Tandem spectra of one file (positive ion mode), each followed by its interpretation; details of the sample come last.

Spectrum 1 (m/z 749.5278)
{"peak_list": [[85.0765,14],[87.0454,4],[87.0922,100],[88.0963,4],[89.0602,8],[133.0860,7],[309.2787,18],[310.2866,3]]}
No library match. No formula scored well. Fragments with one fitting formula: 89.0602 C4H9O2+, 87.0922 C4H11N2+, 85.0765 C4H9N2+. RT 369 s.

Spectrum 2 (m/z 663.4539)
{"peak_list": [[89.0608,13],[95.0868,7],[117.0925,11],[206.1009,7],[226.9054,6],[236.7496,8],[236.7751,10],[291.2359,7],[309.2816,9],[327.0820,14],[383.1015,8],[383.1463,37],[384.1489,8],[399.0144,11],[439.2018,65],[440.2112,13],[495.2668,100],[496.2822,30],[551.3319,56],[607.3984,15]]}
Ion formula probably C42H64O4P+. The call may need more than this one scan. RT 433 s.

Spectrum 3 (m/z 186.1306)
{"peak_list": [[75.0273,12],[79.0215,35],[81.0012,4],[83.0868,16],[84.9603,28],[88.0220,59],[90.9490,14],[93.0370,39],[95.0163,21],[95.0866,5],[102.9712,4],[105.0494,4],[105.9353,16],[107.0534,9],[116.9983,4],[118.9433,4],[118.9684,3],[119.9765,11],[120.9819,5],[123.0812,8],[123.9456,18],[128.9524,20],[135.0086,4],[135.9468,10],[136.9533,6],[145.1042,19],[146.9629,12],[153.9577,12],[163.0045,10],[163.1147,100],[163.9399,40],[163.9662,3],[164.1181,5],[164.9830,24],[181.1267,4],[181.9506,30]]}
Ion formula probably C10H20NS+. Some main peaks are unassigned, so the spectrum may be mixed. RT 218 s.

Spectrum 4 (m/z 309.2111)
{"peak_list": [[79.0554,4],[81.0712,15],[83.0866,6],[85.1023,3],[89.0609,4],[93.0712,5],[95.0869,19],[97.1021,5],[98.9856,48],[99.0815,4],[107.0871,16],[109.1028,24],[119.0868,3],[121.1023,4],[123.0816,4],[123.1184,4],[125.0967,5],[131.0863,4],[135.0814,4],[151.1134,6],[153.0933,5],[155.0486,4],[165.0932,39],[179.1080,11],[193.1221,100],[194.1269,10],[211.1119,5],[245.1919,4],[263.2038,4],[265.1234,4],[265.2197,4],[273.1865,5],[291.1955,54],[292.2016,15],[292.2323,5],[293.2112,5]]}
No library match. No formula scored well. Fragments with one fitting formula: 97.1021 C7H13+. RT 313 s.

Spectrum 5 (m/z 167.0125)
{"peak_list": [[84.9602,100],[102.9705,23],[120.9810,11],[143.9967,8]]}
Likely inorganic or metal-containing ion. Estimated probability 0.80. RT 232 s.

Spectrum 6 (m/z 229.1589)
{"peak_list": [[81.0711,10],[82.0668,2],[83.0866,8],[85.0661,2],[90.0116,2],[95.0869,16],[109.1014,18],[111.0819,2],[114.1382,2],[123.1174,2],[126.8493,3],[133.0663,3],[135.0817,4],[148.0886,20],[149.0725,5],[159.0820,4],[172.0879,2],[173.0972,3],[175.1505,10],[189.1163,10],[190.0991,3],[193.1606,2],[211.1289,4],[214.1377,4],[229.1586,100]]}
Ion formula probably C16H21O+. May be an in-source fragment. RT 312 s.

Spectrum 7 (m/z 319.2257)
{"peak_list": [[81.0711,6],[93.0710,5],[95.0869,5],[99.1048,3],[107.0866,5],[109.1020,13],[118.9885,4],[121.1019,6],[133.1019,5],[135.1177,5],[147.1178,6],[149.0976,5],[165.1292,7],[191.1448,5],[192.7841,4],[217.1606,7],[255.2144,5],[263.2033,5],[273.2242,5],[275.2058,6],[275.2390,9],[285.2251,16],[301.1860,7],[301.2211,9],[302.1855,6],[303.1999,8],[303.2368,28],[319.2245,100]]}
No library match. No formula scored well. Fragments with one fitting formula: 147.1178 C11H15+, 135.1177 C10H15+, 133.1019 C10H13+, 121.1019 C9H13+, 109.1020 C8H13+, 107.0866 C8H11+. RT 318 s.

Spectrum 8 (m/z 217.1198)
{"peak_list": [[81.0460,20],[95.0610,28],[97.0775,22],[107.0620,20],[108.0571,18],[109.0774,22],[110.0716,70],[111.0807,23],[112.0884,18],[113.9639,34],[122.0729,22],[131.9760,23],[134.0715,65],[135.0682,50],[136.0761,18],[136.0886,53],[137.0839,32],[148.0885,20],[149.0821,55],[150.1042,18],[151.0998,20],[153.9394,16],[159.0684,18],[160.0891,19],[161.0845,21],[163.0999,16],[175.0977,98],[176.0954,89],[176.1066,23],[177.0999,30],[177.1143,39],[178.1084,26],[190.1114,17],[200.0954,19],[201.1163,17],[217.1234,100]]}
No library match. No formula scored well. Fragments with one fitting formula: 134.0715 C7H8N3+, 111.0807 C7H11O+, 110.0716 C5H8N3+, 95.0610 C5H7N2+. Commonly read as 110.0716 (histidine immonium), though other structures fit. RT 363 s.

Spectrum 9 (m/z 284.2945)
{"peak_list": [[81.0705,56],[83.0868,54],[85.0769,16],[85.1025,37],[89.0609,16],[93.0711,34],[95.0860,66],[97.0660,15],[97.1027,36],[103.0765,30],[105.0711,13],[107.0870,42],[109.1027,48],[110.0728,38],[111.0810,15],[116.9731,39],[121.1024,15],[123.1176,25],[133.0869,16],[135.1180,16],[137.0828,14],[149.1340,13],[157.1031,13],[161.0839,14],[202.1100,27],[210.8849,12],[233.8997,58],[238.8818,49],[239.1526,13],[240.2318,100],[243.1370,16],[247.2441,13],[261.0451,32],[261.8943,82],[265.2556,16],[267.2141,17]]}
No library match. No formula scored well. Fragments with one fitting formula: 81.0705 C6H9+. RT 351 s.

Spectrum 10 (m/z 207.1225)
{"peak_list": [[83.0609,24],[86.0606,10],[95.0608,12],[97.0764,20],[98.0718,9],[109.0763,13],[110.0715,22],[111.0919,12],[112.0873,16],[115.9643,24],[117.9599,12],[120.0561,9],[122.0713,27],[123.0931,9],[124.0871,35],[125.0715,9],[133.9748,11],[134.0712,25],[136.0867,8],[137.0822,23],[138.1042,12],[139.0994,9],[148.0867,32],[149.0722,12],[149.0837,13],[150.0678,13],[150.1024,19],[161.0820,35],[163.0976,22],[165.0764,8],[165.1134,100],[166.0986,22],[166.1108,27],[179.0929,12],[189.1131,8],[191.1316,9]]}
Ion formula probably C9H19O5+. RT 357 s.

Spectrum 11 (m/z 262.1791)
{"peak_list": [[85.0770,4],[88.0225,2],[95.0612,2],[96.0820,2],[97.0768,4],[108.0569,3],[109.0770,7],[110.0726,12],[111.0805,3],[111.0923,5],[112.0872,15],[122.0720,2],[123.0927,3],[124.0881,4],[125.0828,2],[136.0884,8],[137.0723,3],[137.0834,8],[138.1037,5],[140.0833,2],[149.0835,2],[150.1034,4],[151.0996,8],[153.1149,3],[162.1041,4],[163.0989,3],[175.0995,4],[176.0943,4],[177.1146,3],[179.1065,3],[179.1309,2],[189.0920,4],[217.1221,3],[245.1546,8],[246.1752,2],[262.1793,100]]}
Ion formula probably C16H24NO2+. Estimated probability 0.81. RT 454 s.
Peak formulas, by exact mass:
- m/z 262.1793 precursor
- m/z 245.1546 C16H21O2+ loss of NH3
- m/z 217.1221 C14H17O2+ loss of C2H7N
- m/z 189.0920 C12H13O2+ loss of C4H11N
- m/z 179.1309 C11H17NO+•
- m/z 179.1065 C11H15O2+ loss of C5H9N
- m/z 175.0995 C11H13NO+•
- m/z 163.0989 C10H13NO+•
- m/z 162.1041 C11H14O+•
- m/z 151.0996 C9H13NO+•
- m/z 150.1034 C10H14O+•
- m/z 149.0835 C9H11NO+•
- m/z 137.0834 C8H11NO+•
- m/z 136.0884 C9H12O+•
- m/z 122.0720 C8H10O+•
- m/z 111.0805 C7H11O+ loss of C9H13NO
- m/z 108.0569 C7H8O+•
- m/z 96.0820 C6H10N+ loss of C10H14O2

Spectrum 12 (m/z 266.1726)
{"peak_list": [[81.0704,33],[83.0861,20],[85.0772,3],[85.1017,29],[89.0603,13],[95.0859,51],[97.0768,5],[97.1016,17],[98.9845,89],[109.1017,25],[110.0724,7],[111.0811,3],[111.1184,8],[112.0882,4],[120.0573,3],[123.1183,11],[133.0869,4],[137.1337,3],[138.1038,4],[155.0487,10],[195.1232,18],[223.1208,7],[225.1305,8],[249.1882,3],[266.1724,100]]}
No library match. No formula scored well. Fragments with one fitting formula: 109.1017 C8H13+, 97.1016 C7H13+, 95.0859 C7H11+, 89.0603 C4H9O2+, 85.1017 C6H13+, 83.0861 C6H11+, 81.0704 C6H9+. Commonly read as 89.0603 (polyethylene glycol unit), though other structures fit. RT 365 s.

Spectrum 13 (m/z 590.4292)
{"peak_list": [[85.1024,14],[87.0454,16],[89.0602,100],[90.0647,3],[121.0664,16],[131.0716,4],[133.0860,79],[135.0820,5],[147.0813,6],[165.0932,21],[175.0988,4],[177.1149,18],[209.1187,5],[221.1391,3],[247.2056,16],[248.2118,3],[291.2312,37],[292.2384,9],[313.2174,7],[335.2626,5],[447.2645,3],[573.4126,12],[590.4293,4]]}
Tentatively CCCCCCCCCc1ccc(OCCOCCOCCOCCOCCOCCOCCOCCO)cc1 or a related isomer (C31H56O9, [M+NH4]+). Likely class: Phenol ethers. Estimated probability 0.52. RT 326 s.
Peak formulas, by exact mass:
- m/z 590.4293 precursor
- m/z 313.2174 C21H29O2+
- m/z 247.2056 C17H27O+
- m/z 209.1187 C12H17O3+
- m/z 147.0813 C10H11O+
Structure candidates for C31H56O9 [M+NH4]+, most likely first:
- 0.30 CCCCCCCCCc1ccc(OCCOCCOCCOCCOCCOCCOCCOCCO)cc1
- 0.20 CCCCCCC(C)(C)c1ccc(OCCOCCOCCOCCOCCOCCOCCOCCO)cc1
- 0.50 not listed

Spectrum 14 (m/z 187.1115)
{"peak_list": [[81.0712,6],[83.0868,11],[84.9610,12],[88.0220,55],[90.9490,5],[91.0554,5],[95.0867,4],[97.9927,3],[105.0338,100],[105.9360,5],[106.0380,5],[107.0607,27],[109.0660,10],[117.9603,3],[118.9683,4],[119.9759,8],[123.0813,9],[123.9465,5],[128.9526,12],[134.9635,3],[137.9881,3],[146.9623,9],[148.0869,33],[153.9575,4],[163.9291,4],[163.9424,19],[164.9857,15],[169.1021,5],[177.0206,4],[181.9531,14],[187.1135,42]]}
Ion C13H15O+, likely [M+H]+ of C13H14O; structure open. RT 270 s.

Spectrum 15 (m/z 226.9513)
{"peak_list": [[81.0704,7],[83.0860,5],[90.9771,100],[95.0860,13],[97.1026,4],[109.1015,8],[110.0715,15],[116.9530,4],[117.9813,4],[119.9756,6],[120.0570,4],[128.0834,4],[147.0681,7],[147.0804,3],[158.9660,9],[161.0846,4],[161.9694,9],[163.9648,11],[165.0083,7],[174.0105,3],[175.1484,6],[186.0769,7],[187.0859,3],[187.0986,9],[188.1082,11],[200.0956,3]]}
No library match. No formula scored well. RT 445 s.

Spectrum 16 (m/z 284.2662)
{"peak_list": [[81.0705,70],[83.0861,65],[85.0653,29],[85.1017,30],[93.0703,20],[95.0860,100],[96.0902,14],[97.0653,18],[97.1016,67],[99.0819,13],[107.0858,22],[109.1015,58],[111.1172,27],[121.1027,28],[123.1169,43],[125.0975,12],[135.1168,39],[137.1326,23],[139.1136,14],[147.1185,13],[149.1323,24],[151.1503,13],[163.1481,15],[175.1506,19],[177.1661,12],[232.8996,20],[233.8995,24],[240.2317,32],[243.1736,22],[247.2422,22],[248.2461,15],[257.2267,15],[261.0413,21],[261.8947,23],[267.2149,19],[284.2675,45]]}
Ion formula probably C18H35O2+. What was isolated is the M+1 isotope of that ion. Estimated probability 0.78. RT 337 s.

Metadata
Source given for the study: environmental samples
Acquired on: Q Exactive
Study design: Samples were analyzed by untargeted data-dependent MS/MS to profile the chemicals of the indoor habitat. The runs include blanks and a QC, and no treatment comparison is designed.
Setting: roommates apartment
Extract: 50% ethanol swab
Material: surface swab
Data set: MS Human Habitat Group 4
Repository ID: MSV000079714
